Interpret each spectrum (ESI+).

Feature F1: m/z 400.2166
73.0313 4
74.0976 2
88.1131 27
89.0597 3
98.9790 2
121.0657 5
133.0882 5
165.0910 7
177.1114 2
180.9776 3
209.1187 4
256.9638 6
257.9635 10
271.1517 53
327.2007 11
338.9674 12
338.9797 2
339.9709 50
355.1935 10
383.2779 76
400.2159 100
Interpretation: By mass alone: 121.0657 C8H9O+, 88.1131 C5H14N+. Formula: undetermined. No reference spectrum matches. It comes off at 19.0 min.

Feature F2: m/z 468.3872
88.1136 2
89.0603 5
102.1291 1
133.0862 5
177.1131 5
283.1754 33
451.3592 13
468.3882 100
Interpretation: Tentatively Hexaethylene glycol monododecyl ether, CCCCCCCCCCCCOCCOCCOCCOCCOCCOCCO or a related isomer (C24H50O7, [M+NH4]+). Class: Organooxygen compounds. It comes off at 19.2 min.
Candidates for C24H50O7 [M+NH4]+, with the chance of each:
  Hexaethylene glycol monododecyl ether, CCCCCCCCCCCCOCCOCCOCCOCCOCCOCCO (27%)
  CCCCCCCCCCC(C)OCCOCCOCCOCCOCCOCCO (in silico) (4%)
  CCCCCCCC(CCCC)OCCOCCOCCOCCOCCOCCO (3%)
  none of these (66%)

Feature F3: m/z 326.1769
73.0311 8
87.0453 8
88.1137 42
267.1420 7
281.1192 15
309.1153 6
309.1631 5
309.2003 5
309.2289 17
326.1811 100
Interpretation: Losses from the precursor: C2H7N to 281.1192. By mass alone: 87.0453 C4H7O2+. Formula: undetermined. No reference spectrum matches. It comes off at 19.6 min.

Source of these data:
Source: Homo sapiens
Material: subcutaneous adipose tissue
Treatment: before acute exercise
Method: QTOF positive mode
Dataset: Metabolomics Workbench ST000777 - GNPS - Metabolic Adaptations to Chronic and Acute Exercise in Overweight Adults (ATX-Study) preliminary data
